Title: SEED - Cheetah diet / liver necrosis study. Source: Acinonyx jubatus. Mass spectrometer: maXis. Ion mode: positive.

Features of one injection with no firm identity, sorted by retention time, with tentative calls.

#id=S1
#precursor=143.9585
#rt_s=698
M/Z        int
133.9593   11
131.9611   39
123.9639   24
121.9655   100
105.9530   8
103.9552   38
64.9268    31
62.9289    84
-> Reads as inorganic or metal-containing ion. (p = 0.80)

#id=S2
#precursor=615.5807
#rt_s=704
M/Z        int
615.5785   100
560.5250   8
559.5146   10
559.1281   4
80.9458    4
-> Reads as inorganic or metal-containing ion. This scan alone may not settle the call. (p = 0.78)

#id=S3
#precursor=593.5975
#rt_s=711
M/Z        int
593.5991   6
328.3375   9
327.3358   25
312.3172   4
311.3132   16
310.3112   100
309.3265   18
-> [M+H]+ of C38H76N2O2; probably CCCCCCCCCCCCCCCCCC(=O)NCCNC(=O)CCCCCCCCCCCCCCCCC or a near isomer. Likely class: Fatty Acyls. (p = 0.75).
Chance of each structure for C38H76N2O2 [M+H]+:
CCCCCCCCCCCCCCCCCC(=O)NCCNC(=O)CCCCCCCCCCCCCCCCC, p=75%
other, p=25%
Fragment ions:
309.3265 C20H41N2+
310.3112 C20H40NO+
327.3358 C20H43N2O+
593.5991 precursor

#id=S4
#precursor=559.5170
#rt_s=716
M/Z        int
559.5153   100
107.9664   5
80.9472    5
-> Reads as inorganic or metal-containing ion. This scan alone may not settle the call. (p = 0.77)

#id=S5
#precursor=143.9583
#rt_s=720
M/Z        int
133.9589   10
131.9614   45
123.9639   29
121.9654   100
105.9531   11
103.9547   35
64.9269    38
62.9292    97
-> Reads as inorganic or metal-containing ion. (p = 0.80)

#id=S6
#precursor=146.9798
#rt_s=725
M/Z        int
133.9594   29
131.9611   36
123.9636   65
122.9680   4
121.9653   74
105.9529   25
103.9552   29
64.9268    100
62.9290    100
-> Reads as inorganic or metal-containing ion. (p = 0.80)

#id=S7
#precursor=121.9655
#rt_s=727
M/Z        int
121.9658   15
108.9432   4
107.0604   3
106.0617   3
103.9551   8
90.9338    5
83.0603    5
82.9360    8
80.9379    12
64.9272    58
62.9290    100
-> Reads as inorganic or metal-containing ion. (p = 0.80)

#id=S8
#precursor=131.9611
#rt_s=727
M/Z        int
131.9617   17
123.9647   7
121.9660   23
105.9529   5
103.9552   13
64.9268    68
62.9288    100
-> Reads as inorganic or metal-containing ion. (p = 0.80)
